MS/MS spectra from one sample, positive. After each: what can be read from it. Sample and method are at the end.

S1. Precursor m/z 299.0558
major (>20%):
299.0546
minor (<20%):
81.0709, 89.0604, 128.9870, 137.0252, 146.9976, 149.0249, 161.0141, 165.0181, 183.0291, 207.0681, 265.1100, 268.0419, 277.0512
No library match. Formula: undetermined. Small ions: 89.0604 C4H9O2+. It comes off at 2.8 min.

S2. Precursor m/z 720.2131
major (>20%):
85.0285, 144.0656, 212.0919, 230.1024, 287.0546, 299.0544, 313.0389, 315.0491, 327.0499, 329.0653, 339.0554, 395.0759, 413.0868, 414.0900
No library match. Tentative formulas, best first: C33H38NO17+ 0.80. Assuming C33H38NO17+: assigned ions: 413.0868 C21H17O9+, 395.0759 C21H15O8+, 339.0554 C11H15O12+, 329.0653 C17H13O7+, 327.0499 C17H11O7+, 315.0491 C16H11O7+, 313.0389 C9H13O12+, 299.0544 C16H11O6+, 287.0546 C15H11O6+, 230.1024 C10H16NO5+, 212.0919 C10H14NO4+, 85.0285 C4H5O2+. It comes off at 2.8 min.

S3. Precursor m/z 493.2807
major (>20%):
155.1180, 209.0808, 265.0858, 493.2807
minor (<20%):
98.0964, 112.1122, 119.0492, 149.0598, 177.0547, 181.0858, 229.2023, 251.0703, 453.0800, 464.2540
Tentatively O=C1C2c3cc(ccc3OC2c2ccc(O)cc2)C2CC(O)=NCCCN1CCCCNCCCN2 or a related isomer (C28H36N4O4, [M+H]+). A better scan would help confirm this. It comes off at 2.8 min.
Chance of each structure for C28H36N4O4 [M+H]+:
- O=C1C2c3cc(ccc3OC2c2ccc(O)cc2)C2CC(O)=NCCCN1CCCCNCCCN2, p=0.28
- O=C1CC2NCCCNCCCCN(CCCN1)C(=O)C=Cc1ccc(O)c(c1)Oc1ccc2cc1, p=0.08
- O=C1CC2NCCCNCCCCN(CCCN1)C(=O)C1c3c(cccc32)OC1c1ccc(O)cc1, p=0.04
- other, p=0.60
Peaks:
- 98.0964: C6H12N+
- 112.1122: C7H14N+
- 119.0492: C8H7O+
- 149.0598: C9H9O2+
- 155.1180: C8H15N2O+
- 177.0547: C10H9O3+
- 181.0858: C10H13O3+
- 209.0808: C11H13O4+
- 229.2023: C11H25N4O+
- 251.0703: C16H11O3+
- 265.0858: C17H13O3+
- 464.2540: C27H34N3O4+ (loss of CH3N)
- 493.2807: C28H37N4O4+ (precursor)

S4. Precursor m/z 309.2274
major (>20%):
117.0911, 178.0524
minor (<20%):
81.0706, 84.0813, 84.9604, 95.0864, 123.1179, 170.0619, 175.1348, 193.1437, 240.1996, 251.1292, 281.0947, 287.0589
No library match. Tentative formulas, best first: C15H33O6+ 0.30. Small ions: 117.0911 C6H13O2+, 95.0864 C7H11+, 81.0706 C6H9+. It comes off at 2.8 min.

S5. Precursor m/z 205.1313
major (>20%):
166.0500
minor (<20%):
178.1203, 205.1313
Tentative composition C10H18N2NaO+. Some main peaks are unassigned, so the spectrum may be mixed. It comes off at 2.9 min.

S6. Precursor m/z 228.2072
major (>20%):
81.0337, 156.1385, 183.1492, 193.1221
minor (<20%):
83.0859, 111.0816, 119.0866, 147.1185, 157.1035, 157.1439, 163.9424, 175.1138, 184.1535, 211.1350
Tentative composition C12H26N3O+. A better scan would help confirm this. It comes off at 2.9 min.
Peaks:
- 81.0337: C5H5O+
- 83.0859: C6H11+
- 119.0866: C9H11+
- 156.1385: C9H18NO+ (loss of C3H8N2)
- 183.1492: C10H19N2O+ (loss of C2H7N)

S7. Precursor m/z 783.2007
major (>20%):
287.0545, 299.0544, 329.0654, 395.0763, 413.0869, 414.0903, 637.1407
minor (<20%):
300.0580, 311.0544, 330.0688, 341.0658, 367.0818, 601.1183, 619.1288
C34H39O21+; most likely C34H38O21 as [M+H]+. No structure assigned. It comes off at 2.9 min.
Peaks:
- 287.0545: C15H11O6+
- 299.0544: C16H11O6+
- 311.0544: C17H11O6+
- 329.0654: C17H13O7+
- 341.0658: C18H13O7+
- 367.0818: C20H15O7+
- 395.0763: C21H15O8+
- 413.0869: C21H17O9+
- 601.1183: C28H25O15+
- 619.1288: C28H27O16+
- 637.1407: C28H29O17+

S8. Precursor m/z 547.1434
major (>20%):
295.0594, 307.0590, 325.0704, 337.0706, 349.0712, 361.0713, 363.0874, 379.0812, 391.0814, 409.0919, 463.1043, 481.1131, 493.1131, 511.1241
Ion formula C26H27O13+; adduct and structure open. Likely class: Flavonoids. It comes off at 2.9 min.
Peaks:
- 295.0594: C17H11O5+
- 307.0590: C18H11O5+
- 325.0704: C18H13O6+
- 337.0706: C19H13O6+
- 349.0712: C20H13O6+
- 363.0874: C21H15O6+
- 379.0812: C21H15O7+
- 409.0919: C22H17O8+
- 463.1043: C25H19O9+ (loss of CH8O4)
- 481.1131: C25H21O10+ (loss of CH6O3)
- 493.1131: C26H21O10+ (loss of 3 H2O)
- 511.1241: C26H23O11+ (loss of 2 H2O)

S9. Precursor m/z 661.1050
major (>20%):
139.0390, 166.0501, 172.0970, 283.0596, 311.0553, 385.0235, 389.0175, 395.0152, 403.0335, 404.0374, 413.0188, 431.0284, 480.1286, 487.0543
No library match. Formula: undetermined. Small ions: 172.0970 C8H14NO3+, 139.0390 C7H7O3+. It comes off at 2.9 min.

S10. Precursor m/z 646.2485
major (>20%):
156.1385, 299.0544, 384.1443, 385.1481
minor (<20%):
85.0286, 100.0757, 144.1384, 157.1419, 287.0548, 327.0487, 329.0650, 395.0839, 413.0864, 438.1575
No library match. Tentative formulas, best first: C32H40NO13+ 0.28; C30H41NNaO13+ 0.09. Small ions: 156.1385 C9H18NO+, 144.1384 C8H18NO+, 100.0757 C5H10NO+, 85.0286 C4H5O2+. It comes off at 2.9 min.

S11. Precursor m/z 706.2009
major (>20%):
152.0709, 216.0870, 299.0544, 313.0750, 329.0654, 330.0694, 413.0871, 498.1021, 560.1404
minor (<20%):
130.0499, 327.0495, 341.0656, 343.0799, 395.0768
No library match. Formula: undetermined. Small ions: 152.0709 C8H10NO2+, 130.0499 C5H8NO3+. It comes off at 2.9 min.

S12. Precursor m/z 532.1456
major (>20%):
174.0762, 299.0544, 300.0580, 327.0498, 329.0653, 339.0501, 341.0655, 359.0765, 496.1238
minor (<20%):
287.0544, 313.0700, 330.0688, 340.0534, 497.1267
C25H26NO12+; most likely C25H25NO12 as [M+H]+. No structure assigned. It comes off at 2.9 min.
Peaks:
- 174.0762: C7H12NO4+
- 287.0544: C15H11O6+
- 299.0544: C16H11O6+
- 313.0700: C17H13O6+
- 327.0498: C17H11O7+
- 329.0653: C17H13O7+
- 339.0501: C18H11O7+
- 341.0655: C18H13O7+
- 359.0765: C18H15O8+
- 496.1238: C25H22NO10+ (loss of 2 H2O)

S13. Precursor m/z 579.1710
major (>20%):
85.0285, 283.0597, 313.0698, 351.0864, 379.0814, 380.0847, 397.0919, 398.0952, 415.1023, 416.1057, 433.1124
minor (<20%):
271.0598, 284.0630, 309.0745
[M+H]+ of C27H30O14; probably isovitexin 2''-O-rhamnoside, CC1OC(OC2C(c3c(O)cc4oc(-c5ccc(O)cc5)cc(=O)c4c3O)OC(CO)C(O)C2O)C(O)C(O)C1O or a near isomer. It comes off at 2.9 min.
Peaks:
- 85.0285: C4H5O2+
- 271.0598: C15H11O5+
- 283.0597: C16H11O5+
- 309.0745: C18H13O5+
- 313.0698: C17H13O6+
- 351.0864: C20H15O6+
- 397.0919: C21H17O8+
- 415.1023: C21H19O9+
- 433.1124: C21H21O10+

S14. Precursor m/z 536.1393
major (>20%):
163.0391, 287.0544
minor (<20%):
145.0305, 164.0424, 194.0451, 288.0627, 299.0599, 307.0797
C24H26NO13+; most likely C24H22O13 as [M+NH4]+. No structure assigned. It comes off at 3.0 min.
Peaks:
- 163.0391: C9H7O3+
- 194.0451: C9H8NO4+
- 287.0544: C15H11O6+
- 299.0599: C9H15O11+

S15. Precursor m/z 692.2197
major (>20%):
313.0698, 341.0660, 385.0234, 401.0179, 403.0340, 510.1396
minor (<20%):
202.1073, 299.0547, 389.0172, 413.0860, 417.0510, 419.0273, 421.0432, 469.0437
C32H38NO16+; most likely C32H37NO16 as [M+H]+. No structure assigned. It comes off at 3.0 min.
Peaks:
- 202.1073: C9H16NO4+
- 299.0547: C16H11O6+
- 313.0698: C17H13O6+
- 341.0660: C18H13O7+
- 385.0234: C11H13O15+
- 403.0340: C11H15O16+
- 413.0860: C21H17O9+
- 417.0510: C12H17O16+
- 510.1396: C26H24NO10+

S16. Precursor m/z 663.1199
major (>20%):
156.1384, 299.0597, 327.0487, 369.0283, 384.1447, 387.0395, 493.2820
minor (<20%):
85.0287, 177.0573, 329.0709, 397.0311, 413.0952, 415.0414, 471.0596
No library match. Formula: undetermined. Small ions: 156.1384 C9H18NO+, 85.0287 C4H5O2+. It comes off at 3.0 min.

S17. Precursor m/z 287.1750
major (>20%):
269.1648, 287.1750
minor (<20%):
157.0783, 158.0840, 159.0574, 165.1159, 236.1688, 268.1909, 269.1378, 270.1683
Tentative composition C17H23N2O2+. It comes off at 3.0 min.
Peaks:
- 158.0840: C10H10N2+•
- 269.1648: C17H21N2O+ (loss of H2O)
- 287.1750: C17H23N2O2+ (precursor)

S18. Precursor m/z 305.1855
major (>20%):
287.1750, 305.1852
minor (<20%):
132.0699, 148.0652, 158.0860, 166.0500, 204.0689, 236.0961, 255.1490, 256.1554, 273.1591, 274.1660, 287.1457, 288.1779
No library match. Tentative formulas, best first: C17H25N2O3+ 0.94. Top candidate: [M+H]+ of C17H24N2O3. Assuming C17H25N2O3+: fragments: 287.1750 C17H23N2O2+, 273.1591 C16H21N2O2+, 255.1490 C16H19N2O+, 166.0500 C8H8NO3+. Losses from the precursor: H2O to 287.1750, CH4O to 273.1591. It comes off at 3.0 min.

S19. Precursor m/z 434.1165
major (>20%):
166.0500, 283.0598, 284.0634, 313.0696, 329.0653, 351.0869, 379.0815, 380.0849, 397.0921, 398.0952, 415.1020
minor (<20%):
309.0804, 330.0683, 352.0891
Reads as metal adduct ion. It comes off at 3.0 min.

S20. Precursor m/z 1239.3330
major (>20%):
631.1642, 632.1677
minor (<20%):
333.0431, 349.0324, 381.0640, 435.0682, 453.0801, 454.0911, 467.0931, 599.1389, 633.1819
Tentative composition C56H64NaO30+. Some main peaks are unassigned, so the spectrum may be mixed. It comes off at 3.0 min.

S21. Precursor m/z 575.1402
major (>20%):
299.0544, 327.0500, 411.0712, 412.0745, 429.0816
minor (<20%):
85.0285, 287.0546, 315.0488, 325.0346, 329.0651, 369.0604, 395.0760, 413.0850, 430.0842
C27H27O14+; most likely C27H26O14 as [M+H]+. No structure assigned. Likely class: Flavonoids. It comes off at 3.0 min.
Peaks:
- 85.0285: C4H5O2+
- 287.0546: C15H11O6+
- 299.0544: C16H11O6+
- 315.0488: C16H11O7+
- 325.0346: C17H9O7+
- 327.0500: C17H11O7+
- 329.0651: C17H13O7+
- 369.0604: C19H13O8+
- 395.0760: C21H15O8+
- 411.0712: C21H15O9+
- 413.0850: C21H17O9+
- 429.0816: C21H17O10+

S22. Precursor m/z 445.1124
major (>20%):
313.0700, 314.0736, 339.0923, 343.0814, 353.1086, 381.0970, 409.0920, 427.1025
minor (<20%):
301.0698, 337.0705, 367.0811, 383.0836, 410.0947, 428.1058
C22H21O10+; most likely C22H20O10 as [M+H]+. No structure assigned. Likely class: Flavonoids. It comes off at 3.0 min.
Peaks:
- 301.0698: C16H13O6+
- 313.0700: C17H13O6+
- 337.0705: C19H13O6+
- 343.0814: C18H15O7+
- 367.0811: C20H15O7+ (loss of C2H6O3)
- 381.0970: C21H17O7+ (loss of CH2O2 + H2O)
- 409.0920: C22H17O8+ (loss of 2 H2O)
- 427.1025: C22H19O9+ (loss of H2O)

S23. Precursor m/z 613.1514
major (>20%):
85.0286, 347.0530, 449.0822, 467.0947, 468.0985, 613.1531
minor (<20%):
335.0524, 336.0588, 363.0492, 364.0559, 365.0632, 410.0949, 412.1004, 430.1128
Tentatively 3'-O-Methylmaysin, COc1cc(-c2cc(=O)c3c(O)c(C4OC(C)C(=O)C(O)C4OC4OC(C)C(O)C(O)C4O)c(O)cc3o2)ccc1O or a related isomer (C28H30O14, [M+Na]+). It comes off at 3.0 min.
Peaks:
- 85.0286: C4H5O2+
- 335.0524: C17H12NaO6+
- 347.0530: C18H12NaO6+
- 364.0559: C18H13NaO7+•
- 365.0632: C18H14NaO7+
- 412.1004: C18H20O11+•
- 430.1128: C18H22O12+•
- 467.0947: C22H20NaO10+
- 613.1531: C28H30NaO14+ (precursor)

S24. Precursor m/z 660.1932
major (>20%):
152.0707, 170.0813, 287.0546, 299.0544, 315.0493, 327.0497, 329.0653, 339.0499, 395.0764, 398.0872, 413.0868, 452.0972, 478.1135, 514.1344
Tentative composition C31H34NO15+. Another ion of the same compound would help confirm this. It comes off at 3.1 min.
Peaks:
- 152.0707: C8H10NO2+
- 170.0813: C8H12NO3+
- 287.0546: C15H11O6+
- 299.0544: C16H11O6+
- 315.0493: C16H11O7+
- 327.0497: C17H11O7+
- 329.0653: C17H13O7+
- 339.0499: C18H11O7+
- 395.0764: C21H15O8+
- 398.0872: C20H16NO8+
- 413.0868: C21H17O9+
- 452.0972: C23H18NO9+
- 478.1135: C25H20NO9+
- 514.1344: C25H24NO11+

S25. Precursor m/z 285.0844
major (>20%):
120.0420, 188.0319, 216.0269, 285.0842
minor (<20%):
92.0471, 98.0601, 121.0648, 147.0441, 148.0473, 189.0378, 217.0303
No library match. Tentative formulas, best first: C10H13N4O6+ 0.13. Small ions: 121.0648 C8H9O+, 98.0601 C5H8NO+. It comes off at 3.1 min.

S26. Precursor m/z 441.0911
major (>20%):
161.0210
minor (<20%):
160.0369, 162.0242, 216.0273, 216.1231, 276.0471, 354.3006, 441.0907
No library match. Tentative formulas, best first: C19H18N2NaO9+ 0.08. It comes off at 3.1 min.

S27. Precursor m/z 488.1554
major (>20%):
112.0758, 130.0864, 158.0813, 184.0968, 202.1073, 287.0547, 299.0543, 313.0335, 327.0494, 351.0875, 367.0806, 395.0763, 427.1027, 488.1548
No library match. Tentative formulas, best first: C24H26NO10+ 0.84. Assuming C24H26NO10+: peaks explained: 427.1027 C22H19O9+, 395.0763 C21H15O8+, 367.0806 C20H15O7+, 351.0875 C20H15O6+, 327.0494 C17H11O7+, 313.0335 C16H9O7+, 299.0543 C16H11O6+, 287.0547 C15H11O6+, 202.1073 C9H16NO4+, 184.0968 C9H14NO3+, 158.0813 C7H12NO3+. It comes off at 3.1 min.

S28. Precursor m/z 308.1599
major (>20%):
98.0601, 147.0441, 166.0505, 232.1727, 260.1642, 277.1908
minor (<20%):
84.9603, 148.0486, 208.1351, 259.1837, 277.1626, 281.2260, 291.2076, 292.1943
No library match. Formula: undetermined. Small ions: 98.0601 C5H8NO+. It comes off at 3.1 min.

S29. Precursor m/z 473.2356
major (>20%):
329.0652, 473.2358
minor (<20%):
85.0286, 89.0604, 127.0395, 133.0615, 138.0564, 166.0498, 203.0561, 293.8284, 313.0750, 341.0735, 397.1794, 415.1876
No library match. Formula: undetermined. Small ions: 127.0395 C6H7O3+, 89.0604 C4H9O2+, 85.0286 C4H5O2+. It comes off at 3.1 min.

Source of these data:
Sample origin: Zea mays
MS platform: Q-Exactive
Preparation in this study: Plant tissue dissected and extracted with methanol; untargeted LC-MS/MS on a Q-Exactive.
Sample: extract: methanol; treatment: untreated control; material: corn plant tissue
Dataset: Corn-Bacillus Interaction V
